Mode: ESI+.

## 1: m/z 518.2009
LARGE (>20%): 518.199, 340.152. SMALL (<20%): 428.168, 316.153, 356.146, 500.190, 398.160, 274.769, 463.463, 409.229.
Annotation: Candidate ion formulas, none certain: C26H32NO10+ (score 0.77, explains 82%); C24H33NNaO10+ (score 0.20, explains 82%). If C26H32NO10+: fragments: 500.190 C26H30NO9+, 398.160 C22H24NO6+, 316.153 C18H22NO4+. Observed at 354 s.

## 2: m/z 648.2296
LARGE (>20%): 468.165 [C25H26NO8+], 486.175 [C25H28NO9+], 262.107 [C14H16NO4+]. SMALL (<20%): 316.153 [C15H24O7+•], 250.107 [C13H16NO4+], 335.353, 648.227 [C31H38NO14+ (precursor)], 630.218 [C31H36NO13+ (loss of H2O)], 335.393.
Annotation: Tentative composition C31H38NO14+. Estimated probability 0.61. Observed at 354 s.

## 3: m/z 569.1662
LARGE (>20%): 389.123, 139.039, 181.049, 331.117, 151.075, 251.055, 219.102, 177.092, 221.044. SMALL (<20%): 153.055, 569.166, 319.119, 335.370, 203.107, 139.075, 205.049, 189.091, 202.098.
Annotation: Candidate ion formulas, none certain: C29H29O12+ (score 0.59, explains 93%). If right, neutral C29H28O12, [M+H]+. If C29H29O12+: peaks explained: 389.123 C20H21O8+, 331.117 C18H19O6+, 319.119 C17H19O6+, 251.055 C12H11O6+, 221.044 C11H9O5+, 219.102 C13H15O3+, 205.049 C11H9O4+, 203.107 C13H15O2+, 189.091 C12H13O2+, 181.049 C9H9O4+, 177.092 C11H13O2+, 153.055 C8H9O3+, 151.075 C9H11O2+, 139.075 C8H11O2+, 139.039 C7H7O3+. Observed at 358 s.

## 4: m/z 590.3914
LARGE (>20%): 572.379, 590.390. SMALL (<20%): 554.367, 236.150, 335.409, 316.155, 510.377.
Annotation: Candidate ion formulas, none certain: C30H56NO10+ (score 0.86, explains 71%). If right, neutral C30H55NO10, [M+H]+. If C30H56NO10+: fragments: 572.379 C30H54NO9+, 554.367 C30H52NO8+, 316.155 C18H22NO4+, 236.150 C10H22NO5+. Observed at 362 s.

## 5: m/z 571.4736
LARGE (>20%): 571.472 [C37H63O4+ (precursor)], 97.101 [C7H13+], 69.071 [C5H9+], 335.414, 83.086 [C6H11+], 121.101 [C9H13+], 81.070 [C6H9+], 55.055 [C4H7+], 95.086 [C7H11+]. SMALL (<20%): 107.086 [C8H11+], 93.070 [C7H9+], 57.071 [C4H9+], 67.055 [C5H7+], 82.917, 111.117 [C8H15+], 109.101 [C8H13+], 79.055 [C6H7+], 71.086 [C5H11+].
Annotation: Tentative composition C37H63O4+. Observed at 366 s.

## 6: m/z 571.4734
LARGE (>20%): 571.473 [C37H63O4+ (precursor)], 83.086 [C6H11+], 97.101 [C7H13+], 69.071 [C5H9+], 81.070 [C6H9+], 57.071 [C4H9+], 121.101 [C9H13+], 95.086 [C7H11+]. SMALL (<20%): 335.392, 67.055 [C5H7+], 93.070 [C7H9+], 71.086 [C5H11+], 107.086 [C8H11+], 79.055 [C6H7+], 111.117 [C8H15+], 135.117 [C10H15+], 149.134 [C11H17+], 147.117 [C11H15+].
Annotation: Tentative composition C37H63O4+. Observed at 367 s.

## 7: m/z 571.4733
LARGE (>20%): 571.471 [C37H63O4+ (precursor)], 97.101 [C7H13+], 83.086 [C6H11+], 69.071 [C5H9+], 335.398, 81.071 [C6H9+], 93.070 [C7H9+], 121.101 [C9H13+]. SMALL (<20%): 95.086 [C7H11+], 57.071 [C4H9+], 111.117 [C8H15+], 67.055 [C5H7+], 107.086 [C8H11+], 135.117 [C10H15+], 109.102 [C8H13+], 79.055 [C6H7+], 261.221 [C18H29O+], 55.055 [C4H7+].
Annotation: Tentative composition C37H63O4+. Observed at 368 s.

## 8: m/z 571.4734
LARGE (>20%): 571.470 [C37H63O4+ (precursor)], 83.086 [C6H11+], 97.102 [C7H13+], 69.070 [C5H9+], 95.086 [C7H11+], 121.101 [C9H13+], 81.071 [C6H9+], 93.070 [C7H9+]. SMALL (<20%): 107.086 [C8H11+], 135.117 [C10H15+], 111.117 [C8H15+], 67.055 [C5H7+], 57.071 [C4H9+], 109.102 [C8H13+], 79.055 [C6H7+], 55.055 [C4H7+], 119.085 [C9H11+], 261.222 [C18H29O+].
Annotation: Tentative composition C37H63O4+. Observed at 369 s.

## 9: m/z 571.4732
LARGE (>20%): 571.472 [C37H63O4+ (precursor)], 69.070 [C5H9+], 97.102 [C7H13+], 83.086 [C6H11+], 335.413, 121.101 [C9H13+]. SMALL (<20%): 81.070 [C6H9+], 93.070 [C7H9+], 95.086 [C7H11+], 111.117 [C8H15+], 57.071 [C4H9+], 55.055 [C4H7+], 67.055 [C5H7+], 107.086 [C8H11+], 135.117 [C10H15+], 335.373, 109.101 [C8H13+], 119.086 [C9H11+].
Annotation: Tentative composition C37H63O4+. Observed at 369 s.

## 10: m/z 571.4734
LARGE (>20%): 571.472 [C37H63O4+ (precursor)], 97.102 [C7H13+], 83.086 [C6H11+], 93.070 [C7H9+], 81.070 [C6H9+], 55.055 [C4H7+], 121.101 [C9H13+], 69.071 [C5H9+]. SMALL (<20%): 95.086 [C7H11+], 135.117 [C10H15+], 107.086 [C8H11+], 67.055 [C5H7+], 71.086 [C5H11+], 111.117 [C8H15+], 57.071 [C4H9+], 79.055 [C6H7+], 109.101 [C8H13+], 91.055 [C7H7+].
Annotation: Tentative composition C37H63O4+. Observed at 370 s.

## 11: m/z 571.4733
LARGE (>20%): 571.471 [C37H63O4+ (precursor)], 83.086 [C6H11+], 97.101 [C7H13+], 93.070 [C7H9+], 69.070 [C5H9+], 121.101 [C9H13+]. SMALL (<20%): 95.086 [C7H11+], 57.071 [C4H9+], 55.055 [C4H7+], 111.117 [C8H15+], 109.102 [C8H13+], 135.117 [C10H15+], 67.055 [C5H7+], 107.086 [C8H11+], 81.070 [C6H9+], 119.086 [C9H11+], 509.303, 71.086 [C5H11+].
Annotation: Tentative composition C37H63O4+. Observed at 371 s.

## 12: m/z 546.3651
LARGE (>20%): 528.353 [C28H50NO8+ (loss of H2O)], 546.364 [C28H52NO9+ (precursor)], 236.149 [C10H22NO5+]. SMALL (<20%): 510.342 [C28H48NO7+ (loss of 2 H2O)].
Annotation: Ion C28H52NO9+, likely [M+H]+ of C28H51NO9; structure open. Estimated probability 0.71. Observed at 371 s.

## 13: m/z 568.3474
LARGE (>20%): 481.277 [C24H42NaO8+ (loss of C4H9NO)], 568.345 [C28H51NNaO9+ (precursor)]. SMALL (<20%): 509.272 [C25H42NaO9+ (loss of C3H9N)], 262.201 [C13H28NO4+], 155.068 [C6H12NaO3+], 465.283, 524.355 [C27H51NNaO7+ (loss of CO2)].
Annotation: Tentative composition C28H51NNaO9+. Another ion of the same compound would help confirm this. Estimated probability 0.75. Observed at 371 s.

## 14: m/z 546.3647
LARGE (>20%): 528.353 [C28H50NO8+ (loss of H2O)], 546.363 [C28H52NO9+ (precursor)]. SMALL (<20%): 236.149 [C10H22NO5+], 510.342 [C28H48NO7+ (loss of 2 H2O)].
Annotation: Ion C28H52NO9+, likely [M+H]+ of C28H51NO9; structure open. Estimated probability 0.71. Observed at 372 s.

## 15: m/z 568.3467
LARGE (>20%): 481.277 [C24H42NaO8+ (loss of C4H9NO)], 568.345 [C28H51NNaO9+ (precursor)]. SMALL (<20%): 509.272 [C25H42NaO9+ (loss of C3H9N)], 262.201 [C13H28NO4+], 465.283 [C24H42NaO7+], 155.068 [C6H12NaO3+], 524.356 [C27H51NNaO7+ (loss of CO2)].
Annotation: Tentative composition C28H51NNaO9+. Another ion of the same compound would help confirm this. Estimated probability 0.76. Observed at 372 s.

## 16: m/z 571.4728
LARGE (>20%): 571.471 [C37H63O4+ (precursor)], 83.086 [C6H11+], 97.102 [C7H13+], 69.070 [C5H9+], 81.070 [C6H9+], 121.101 [C9H13+], 93.070 [C7H9+]. SMALL (<20%): 135.117 [C10H15+], 111.117 [C8H15+], 107.086 [C8H11+], 79.055 [C6H7+], 95.086 [C7H11+], 335.415, 67.055 [C5H7+], 55.055 [C4H7+], 57.071 [C4H9+], 133.101 [C10H13+], 109.101 [C8H13+].
Annotation: Tentative composition C37H63O4+. Observed at 372 s.

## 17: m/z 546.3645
LARGE (>20%): 528.353 [C28H50NO8+ (loss of H2O)], 546.363 [C28H52NO9+ (precursor)], 236.149 [C10H22NO5+]. SMALL (<20%): 510.342 [C28H48NO7+ (loss of 2 H2O)].
Annotation: Ion C28H52NO9+, likely [M+H]+ of C28H51NO9; structure open. Estimated probability 0.71. Observed at 373 s.

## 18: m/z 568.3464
LARGE (>20%): 481.277 [C24H42NaO8+ (loss of C4H9NO)], 568.345 [C28H51NNaO9+ (precursor)]. SMALL (<20%): 509.273 [C25H42NaO9+ (loss of C3H9N)], 262.202 [C13H28NO4+], 465.282 [C24H42NaO7+], 155.068 [C6H12NaO3+], 524.355 [C27H51NNaO7+ (loss of CO2)].
Annotation: Tentative composition C28H51NNaO9+. Another ion of the same compound would help confirm this. Estimated probability 0.76. Observed at 373 s.

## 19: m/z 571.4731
LARGE (>20%): 571.471 [C37H63O4+ (precursor)], 97.101 [C7H13+], 83.086 [C6H11+], 121.101 [C9H13+], 69.071 [C5H9+], 95.086 [C7H11+], 93.070 [C7H9+], 111.117 [C8H15+], 81.071 [C6H9+]. SMALL (<20%): 57.071 [C4H9+], 107.086 [C8H11+], 67.055 [C5H7+], 55.055 [C4H7+], 135.117 [C10H15+], 335.375, 79.055 [C6H7+], 109.101 [C8H13+], 261.222 [C18H29O+].
Annotation: Tentative composition C37H63O4+. Observed at 373 s.

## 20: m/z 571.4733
LARGE (>20%): 571.471 [C37H63O4+ (precursor)], 83.086 [C6H11+], 69.071 [C5H9+], 97.102 [C7H13+], 81.070 [C6H9+], 121.101 [C9H13+], 67.055 [C5H7+], 95.086 [C7H11+], 93.070 [C7H9+], 111.117 [C8H15+], 57.071 [C4H9+]. SMALL (<20%): 107.086 [C8H11+], 55.055 [C4H7+], 335.411, 71.086 [C5H11+], 335.373, 109.101 [C8H13+], 79.055 [C6H7+].
Annotation: Tentative composition C37H63O4+. Observed at 374 s.

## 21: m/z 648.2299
LARGE (>20%): 468.165 [C25H26NO8+], 486.175 [C25H28NO9+], 262.107 [C14H16NO4+]. SMALL (<20%): 630.218 [C31H36NO13+ (loss of H2O)], 316.154 [C18H22NO4+], 335.385, 250.107 [C13H16NO4+], 648.232 [C31H38NO14+ (precursor)].
Annotation: Tentative composition C31H38NO14+. Estimated probability 0.61. Observed at 375 s.

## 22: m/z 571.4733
LARGE (>20%): 571.472 [C37H63O4+ (precursor)], 97.102 [C7H13+], 83.086 [C6H11+], 69.071 [C5H9+], 81.070 [C6H9+], 121.101 [C9H13+]. SMALL (<20%): 95.086 [C7H11+], 93.070 [C7H9+], 111.117 [C8H15+], 107.086 [C8H11+], 57.071 [C4H9+], 71.086 [C5H11+], 67.055 [C5H7+], 55.055 [C4H7+], 133.102 [C10H13+], 109.101 [C8H13+], 135.117 [C10H15+], 261.221 [C18H29O+].
Annotation: Tentative composition C37H63O4+. Observed at 375 s.

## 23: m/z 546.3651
LARGE (>20%): 528.353 [C28H50NO8+ (loss of H2O)], 546.363 [C28H52NO9+ (precursor)], 510.342 [C28H48NO7+ (loss of 2 H2O)]. SMALL (<20%): 236.149 [C10H22NO5+].
Annotation: Ion C28H52NO9+, likely [M+H]+ of C28H51NO9; structure open. Estimated probability 0.71. Observed at 375 s.

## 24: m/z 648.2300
LARGE (>20%): 468.165 [C25H26NO8+], 486.175 [C25H28NO9+], 262.107 [C14H16NO4+]. SMALL (<20%): 630.218 [C31H36NO13+ (loss of H2O)], 316.155 [C18H22NO4+].
Annotation: Tentative composition C31H38NO14+. Estimated probability 0.61. Observed at 375 s.

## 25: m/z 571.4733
LARGE (>20%): 571.473 [C37H63O4+ (precursor)], 83.086 [C6H11+], 97.102 [C7H13+], 69.071 [C5H9+]. SMALL (<20%): 121.101 [C9H13+], 95.086 [C7H11+], 93.070 [C7H9+], 81.070 [C6H9+], 107.086 [C8H11+], 67.055 [C5H7+], 57.071 [C4H9+], 79.055 [C6H7+], 111.117 [C8H15+], 55.055 [C4H7+], 509.308, 484.289, 71.086 [C5H11+], 135.117 [C10H15+].
Annotation: Tentative composition C37H63O4+. Observed at 376 s.

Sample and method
Sample origin: Ptelea trifoliata
Acquired on: Orbitrap Fusion
Setting: botanical garden, adult live plants
Material: stem
Project: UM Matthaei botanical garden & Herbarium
